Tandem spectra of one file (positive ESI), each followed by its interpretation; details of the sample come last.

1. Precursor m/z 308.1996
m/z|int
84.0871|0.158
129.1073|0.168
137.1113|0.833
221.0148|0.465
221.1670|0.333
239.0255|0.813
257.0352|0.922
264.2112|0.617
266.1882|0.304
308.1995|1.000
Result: Best ion formula, uncertain: C16H26N3O3+. A better scan would help confirm this. Much of the strong signal is not assigned to this ion. Elutes at 2.3 min.

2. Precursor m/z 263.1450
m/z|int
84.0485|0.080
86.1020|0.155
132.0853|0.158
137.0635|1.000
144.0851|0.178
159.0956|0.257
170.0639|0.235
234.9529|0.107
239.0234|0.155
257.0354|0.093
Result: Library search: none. Tentative formulas, best first: C11H23N2O3S+ (score 0.08, explains 58%). Elutes at 2.3 min.

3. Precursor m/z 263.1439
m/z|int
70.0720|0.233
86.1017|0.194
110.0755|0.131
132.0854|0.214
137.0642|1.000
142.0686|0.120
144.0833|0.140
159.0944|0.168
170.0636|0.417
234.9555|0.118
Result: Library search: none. Tentative formulas, best first: C11H23N2O3S+ (score 0.27, explains 47%). Elutes at 2.4 min.

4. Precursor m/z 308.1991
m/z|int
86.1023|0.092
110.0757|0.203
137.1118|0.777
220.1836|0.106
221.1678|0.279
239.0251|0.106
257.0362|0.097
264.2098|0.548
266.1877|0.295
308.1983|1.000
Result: Likely formula C16H25N3O3 ([M+H]+, ion C16H26N3O3+). A better scan would help confirm this. Elutes at 2.4 min.
Assigned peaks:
221.1678 C13H21N2O+ loss of C3H5NO2
264.2098 C15H26N3O+ loss of CO2
266.1877 C14H24N3O2+ loss of C2H2O
308.1983 C16H26N3O3+ (precursor)

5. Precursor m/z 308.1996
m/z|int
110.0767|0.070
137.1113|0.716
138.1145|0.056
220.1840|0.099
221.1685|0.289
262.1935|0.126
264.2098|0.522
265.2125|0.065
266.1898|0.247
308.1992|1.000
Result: Best ion formula, uncertain: C16H26N3O3+. A better scan would help confirm this. Elutes at 2.5 min.

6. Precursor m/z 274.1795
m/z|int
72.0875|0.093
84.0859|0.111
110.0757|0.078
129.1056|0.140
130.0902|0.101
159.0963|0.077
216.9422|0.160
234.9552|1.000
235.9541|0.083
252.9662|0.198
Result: Best ion formula, uncertain: C12H24N3O4+. This spectrum alone may not be enough to confirm it. Much of the strong signal is not assigned to this ion. Elutes at 2.5 min.

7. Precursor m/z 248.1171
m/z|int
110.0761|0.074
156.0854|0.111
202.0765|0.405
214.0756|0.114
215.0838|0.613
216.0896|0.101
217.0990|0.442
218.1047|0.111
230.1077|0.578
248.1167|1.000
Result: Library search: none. Formula: undetermined. Mass differences fit H2O to 230.1077, C2H6O to 202.0765. Elutes at 2.5 min.

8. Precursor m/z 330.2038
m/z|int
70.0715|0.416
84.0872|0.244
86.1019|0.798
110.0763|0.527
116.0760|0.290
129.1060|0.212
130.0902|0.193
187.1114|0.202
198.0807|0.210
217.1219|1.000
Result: Likely formula C15H27N3O5 ([M+H]+, ion C15H28N3O5+). Much of the strong signal is not assigned to this ion. Elutes at 2.5 min.

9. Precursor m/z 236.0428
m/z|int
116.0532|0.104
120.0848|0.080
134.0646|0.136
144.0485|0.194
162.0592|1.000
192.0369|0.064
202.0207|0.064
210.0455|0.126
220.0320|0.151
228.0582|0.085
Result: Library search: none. Tentative formulas, best first: C8H14NO3S2+ (score 0.10, explains 51%). Elutes at 2.6 min.

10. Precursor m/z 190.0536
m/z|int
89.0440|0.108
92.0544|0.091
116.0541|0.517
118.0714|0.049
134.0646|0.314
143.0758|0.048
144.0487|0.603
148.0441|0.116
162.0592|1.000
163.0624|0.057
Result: Likely metal adduct ion. Elutes at 2.6 min.

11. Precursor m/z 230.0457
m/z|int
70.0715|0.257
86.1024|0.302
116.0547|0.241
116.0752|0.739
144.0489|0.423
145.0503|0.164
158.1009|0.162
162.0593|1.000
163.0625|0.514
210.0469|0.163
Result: Likely formula C7H13NO4S ([M+Na]+, ion C7H13NNaO4S+). Class: Carboxylic acids and derivatives. Another ion of the same compound would help confirm this. Elutes at 2.6 min.
Assigned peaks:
116.0547 C5H10NS+ loss of C2H3NaO4
144.0489 C6H10NOS+ loss of CH3NaO3
162.0593 C6H12NO2S+ loss of CHNaO2

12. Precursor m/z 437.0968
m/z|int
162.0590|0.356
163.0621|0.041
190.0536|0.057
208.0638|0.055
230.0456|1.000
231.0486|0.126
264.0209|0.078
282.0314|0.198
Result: Best ion formula, uncertain: C20H18N2NaO8+. Elutes at 2.6 min.

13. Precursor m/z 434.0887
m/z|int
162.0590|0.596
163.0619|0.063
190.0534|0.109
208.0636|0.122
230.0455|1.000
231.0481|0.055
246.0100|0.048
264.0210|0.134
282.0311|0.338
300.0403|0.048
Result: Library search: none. Tentative formulas, best first: C15H20N3O10S+ (score 0.31, explains 98%). Elutes at 2.7 min.

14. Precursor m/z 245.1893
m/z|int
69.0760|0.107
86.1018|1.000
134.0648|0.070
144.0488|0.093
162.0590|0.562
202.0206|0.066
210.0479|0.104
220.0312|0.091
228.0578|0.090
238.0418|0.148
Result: Best ion formula, uncertain: C12H25N2O3+. A better scan would help confirm this. Much of the strong signal is not assigned to this ion. Elutes at 2.7 min.

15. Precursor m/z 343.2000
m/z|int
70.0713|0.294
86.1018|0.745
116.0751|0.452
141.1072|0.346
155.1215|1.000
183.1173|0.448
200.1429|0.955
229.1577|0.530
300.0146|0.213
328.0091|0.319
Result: Likely formula C15H26N4O5 ([M+H]+, ion C15H27N4O5+). Much of the strong signal is not assigned to this ion. Elutes at 2.7 min.

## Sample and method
Sample origin: Mus musculus
MS platform: impact
This injection: method: LC-MS C18 positive ESI, maXis Impact; infection phase: pre; material: feces; health: Chagas disease (infected); treatment: Trypanosoma cruzi infection (CL+Luc); latitude and longitude as deposited: 32.84 N, 117.26 W; extract: 50% methanol; time: day 0 post-infection
Tags: Chagas, fecal, Trypanosoma cruzi
Repository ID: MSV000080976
